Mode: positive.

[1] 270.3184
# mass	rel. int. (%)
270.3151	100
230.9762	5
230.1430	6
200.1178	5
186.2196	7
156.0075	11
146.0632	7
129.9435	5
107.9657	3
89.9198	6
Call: Ion formula probably C18H40N+. This scan alone may not settle the call. Retention 435 s.

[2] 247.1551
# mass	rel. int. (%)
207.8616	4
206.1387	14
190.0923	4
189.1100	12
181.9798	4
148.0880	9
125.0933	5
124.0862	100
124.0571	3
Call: Formula candidates: C12H23O5+ 0.16; C13H19N4O+ 0.14. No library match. Retention 440 s.

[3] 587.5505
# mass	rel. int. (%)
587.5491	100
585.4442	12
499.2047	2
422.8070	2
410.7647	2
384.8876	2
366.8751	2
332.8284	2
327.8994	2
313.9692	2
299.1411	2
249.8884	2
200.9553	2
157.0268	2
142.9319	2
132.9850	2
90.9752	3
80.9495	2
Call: Ion formula C36H72N2NaO2+; adduct and structure open. This ion alone may not settle the call. Retention 446 s.

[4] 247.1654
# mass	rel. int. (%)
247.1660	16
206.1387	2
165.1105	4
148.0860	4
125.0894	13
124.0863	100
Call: Ion formula probably C12H19N6+. This scan alone may not settle the call. Retention 448 s.
Annotated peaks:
  124.0863 = C6H10N3+
  247.1660 = C12H19N6+ precursor

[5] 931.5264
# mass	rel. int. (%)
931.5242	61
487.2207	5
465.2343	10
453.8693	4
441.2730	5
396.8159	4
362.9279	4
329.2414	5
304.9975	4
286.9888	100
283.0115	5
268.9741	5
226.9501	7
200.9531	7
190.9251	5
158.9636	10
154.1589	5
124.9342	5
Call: A weak lead: PI 40:7, C49H81O13P, [M+Na]+. Retention 449 s.
Annotated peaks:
  200.9531 = C4H3NaO6P+
  329.2414 = C20H34NaO2+
  931.5242 = C49H81NaO13P+ precursor

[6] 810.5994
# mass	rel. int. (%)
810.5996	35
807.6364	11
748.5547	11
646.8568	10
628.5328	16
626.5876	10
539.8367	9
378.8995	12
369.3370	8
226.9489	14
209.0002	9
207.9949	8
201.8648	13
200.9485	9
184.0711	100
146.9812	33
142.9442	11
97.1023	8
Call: Probably PC 38:4, C46H84NO8P, as [M+H]+. Retention 449 s.
Annotated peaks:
  97.1023 = C7H13+
  184.0711 = C5H15NO4P+
  209.0002 = C9H6O4P+
  626.5876 = C42H76NO2+
  748.5547 = C44H79NO6P+ loss of C2H6O2
  810.5996 = C46H85NO8P+ precursor

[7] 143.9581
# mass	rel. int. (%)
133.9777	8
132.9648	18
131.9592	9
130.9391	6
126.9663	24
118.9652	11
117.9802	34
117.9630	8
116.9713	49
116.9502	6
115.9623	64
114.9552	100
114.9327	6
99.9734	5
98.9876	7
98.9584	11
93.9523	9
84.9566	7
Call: Likely inorganic or metal-containing ion. Retention 451 s.

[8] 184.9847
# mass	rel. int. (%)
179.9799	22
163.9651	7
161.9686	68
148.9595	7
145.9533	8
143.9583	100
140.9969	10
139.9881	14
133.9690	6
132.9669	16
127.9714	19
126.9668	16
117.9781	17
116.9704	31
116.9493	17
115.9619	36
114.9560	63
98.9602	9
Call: Likely inorganic or metal-containing ion. Retention 451 s.

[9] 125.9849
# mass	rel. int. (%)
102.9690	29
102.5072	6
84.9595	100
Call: Reads as calcium adduct ion (CaC3H4NO2+). This scan alone may not settle the call. Retention 453 s.

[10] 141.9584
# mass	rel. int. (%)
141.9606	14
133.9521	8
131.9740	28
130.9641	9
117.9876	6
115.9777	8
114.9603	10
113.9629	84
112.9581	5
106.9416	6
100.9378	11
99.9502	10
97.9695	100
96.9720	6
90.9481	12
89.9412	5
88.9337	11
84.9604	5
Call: Likely inorganic or metal-containing ion. Retention 457 s.

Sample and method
Sample origin: Homo sapiens
Acquired on: maXis
Title: DrugMetabolism
MassIVE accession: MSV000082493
